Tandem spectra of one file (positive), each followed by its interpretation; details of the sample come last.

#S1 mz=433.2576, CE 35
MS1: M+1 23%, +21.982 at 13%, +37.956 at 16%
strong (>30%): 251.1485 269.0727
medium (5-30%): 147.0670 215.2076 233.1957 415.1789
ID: Ion formula probably C25H37O6+. A better scan would help confirm this. Retention 82.6 min.
Peak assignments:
- 251.1485: C11H23O6+ (C14H14 lost)

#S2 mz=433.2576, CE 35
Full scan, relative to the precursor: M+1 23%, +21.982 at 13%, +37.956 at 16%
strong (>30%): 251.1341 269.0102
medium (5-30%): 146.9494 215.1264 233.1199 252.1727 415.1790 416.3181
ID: Ion formula probably C25H37O6+. A better scan would help confirm this. Much of the strong signal is not assigned to this ion. Retention 82.6 min.

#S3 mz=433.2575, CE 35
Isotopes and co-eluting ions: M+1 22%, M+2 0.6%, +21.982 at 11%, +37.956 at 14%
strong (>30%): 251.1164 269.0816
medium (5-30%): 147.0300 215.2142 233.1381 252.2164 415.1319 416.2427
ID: Ion formula probably C25H37O6+. A better scan would help confirm this. Much of the strong signal is not assigned to this ion. Retention 82.6 min.

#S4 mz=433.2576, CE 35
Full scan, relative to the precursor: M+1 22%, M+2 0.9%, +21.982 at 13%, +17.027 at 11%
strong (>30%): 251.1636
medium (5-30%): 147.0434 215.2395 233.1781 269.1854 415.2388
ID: Ranked ion formulas (unconfirmed): C19H38N4O5P+ (65% of fragment height). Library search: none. Retention 82.7 min.

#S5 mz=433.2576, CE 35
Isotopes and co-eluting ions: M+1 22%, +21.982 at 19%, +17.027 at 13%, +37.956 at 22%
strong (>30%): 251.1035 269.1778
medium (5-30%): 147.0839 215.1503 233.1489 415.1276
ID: Ranked ion formulas (unconfirmed): C19H38N4O5P+ (67% of fragment height). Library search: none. Retention 82.9 min.

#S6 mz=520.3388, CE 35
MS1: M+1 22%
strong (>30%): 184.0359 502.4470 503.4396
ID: Ion formula probably C26H51NO7P+. A better scan would help confirm this. Much of the strong signal is not assigned to this ion. Retention 82.9 min.

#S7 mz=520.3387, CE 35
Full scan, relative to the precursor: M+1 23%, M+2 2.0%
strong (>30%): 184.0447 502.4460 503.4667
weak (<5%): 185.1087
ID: Ion formula probably C26H51NO7P+. Much of the strong signal is not assigned to this ion. Retention 82.9 min.

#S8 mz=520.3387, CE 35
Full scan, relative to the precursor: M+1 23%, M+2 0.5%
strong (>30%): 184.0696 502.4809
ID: Ion formula probably C26H51NO7P+. A better scan would help confirm this. Much of the strong signal is not assigned to this ion. Retention 82.9 min.

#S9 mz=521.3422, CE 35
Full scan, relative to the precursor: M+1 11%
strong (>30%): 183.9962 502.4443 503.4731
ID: Ion formula probably C26H51NO7P+. The selected precursor is its M+1 isotope peak. Retention 82.9 min.

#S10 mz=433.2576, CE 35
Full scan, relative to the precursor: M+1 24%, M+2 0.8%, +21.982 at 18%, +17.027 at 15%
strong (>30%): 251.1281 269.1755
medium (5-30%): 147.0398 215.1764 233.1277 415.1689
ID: Ranked ion formulas (unconfirmed): C19H38N4O5P+ (75% of fragment height). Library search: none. Retention 82.9 min.

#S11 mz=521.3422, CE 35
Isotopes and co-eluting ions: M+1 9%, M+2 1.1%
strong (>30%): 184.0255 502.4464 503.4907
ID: Ion formula probably C26H51NO7P+. The selected precursor is its M+1 isotope peak. Retention 82.9 min.

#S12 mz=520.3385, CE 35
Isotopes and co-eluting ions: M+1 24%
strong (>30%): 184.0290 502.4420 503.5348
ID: Ion formula probably C26H51NO7P+. A better scan would help confirm this. Much of the strong signal is not assigned to this ion. Retention 83.0 min.

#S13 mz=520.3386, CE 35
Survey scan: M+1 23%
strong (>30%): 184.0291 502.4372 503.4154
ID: Ion formula probably C26H51NO7P+. A better scan would help confirm this. Much of the strong signal is not assigned to this ion. Retention 83.0 min.

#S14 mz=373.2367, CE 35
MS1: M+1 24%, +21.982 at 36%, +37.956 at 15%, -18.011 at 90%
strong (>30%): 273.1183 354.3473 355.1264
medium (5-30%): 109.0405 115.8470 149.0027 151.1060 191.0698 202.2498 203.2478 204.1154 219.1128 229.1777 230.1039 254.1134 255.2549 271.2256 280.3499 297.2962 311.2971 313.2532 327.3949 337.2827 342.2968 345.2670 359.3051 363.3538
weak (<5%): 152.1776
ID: Ion formula probably C23H33O4+. Much of the strong signal is not assigned to this ion. Retention 83.0 min.

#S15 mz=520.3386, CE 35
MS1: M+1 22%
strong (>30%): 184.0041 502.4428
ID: Ion formula probably C26H51NO7P+. A better scan would help confirm this. Much of the strong signal is not assigned to this ion. Retention 83.0 min.

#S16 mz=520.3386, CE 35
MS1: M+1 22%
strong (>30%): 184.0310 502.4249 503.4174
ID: Ion formula probably C26H51NO7P+. A better scan would help confirm this. Much of the strong signal is not assigned to this ion. Retention 83.0 min.

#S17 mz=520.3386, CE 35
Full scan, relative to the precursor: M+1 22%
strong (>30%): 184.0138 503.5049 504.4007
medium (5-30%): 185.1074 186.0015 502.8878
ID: Ion formula probably C26H51NO7P+. A better scan would help confirm this. Much of the strong signal is not assigned to this ion. Retention 83.0 min.

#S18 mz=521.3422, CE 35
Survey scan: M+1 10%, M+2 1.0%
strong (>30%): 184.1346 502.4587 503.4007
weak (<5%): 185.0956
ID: Ion formula probably C26H51NO7P+. The selected precursor is its M+1 isotope peak. Retention 83.0 min.

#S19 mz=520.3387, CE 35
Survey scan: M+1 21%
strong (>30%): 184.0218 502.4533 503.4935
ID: Ion formula probably C26H51NO7P+. A better scan would help confirm this. Much of the strong signal is not assigned to this ion. Retention 83.1 min.

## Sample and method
Listed for the study as a whole: Petroselinum crispum, blank sample
Mass spectrometer: LTQ-FT (Thermo Fisher Scientific)
Sample: cultivar: Paramount; treatment: cultivation shelf grown, 34S labeled; tissue: shoot; organism: Petroselinum crispum
Project: LC-MS analysis of parsley
Accession: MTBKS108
